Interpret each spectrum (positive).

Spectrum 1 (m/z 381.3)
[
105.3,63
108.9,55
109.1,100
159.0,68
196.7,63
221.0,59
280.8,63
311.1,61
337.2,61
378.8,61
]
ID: Tentative composition C27H41O+. This ion alone may not settle the call. tR 537 s.

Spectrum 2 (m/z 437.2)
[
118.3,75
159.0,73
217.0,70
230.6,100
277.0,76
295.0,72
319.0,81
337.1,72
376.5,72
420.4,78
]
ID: Tentative composition C20H29N4O7+. The call may need more than this one scan. tR 220 s.

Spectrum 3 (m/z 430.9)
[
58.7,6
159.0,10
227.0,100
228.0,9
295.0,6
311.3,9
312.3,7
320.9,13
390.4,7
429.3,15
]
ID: Reads as inorganic or metal-containing ion. This scan alone may not settle the call. Estimated probability 0.58. tR 648 s.

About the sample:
Source: Cyanobacteria
Mass spectrometer: maXis
Preparation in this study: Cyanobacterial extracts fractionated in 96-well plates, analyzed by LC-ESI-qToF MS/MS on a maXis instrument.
This injection: method: LC-ESI-qToF MS/MS, maXis
Title: Cyanobacteria
Repository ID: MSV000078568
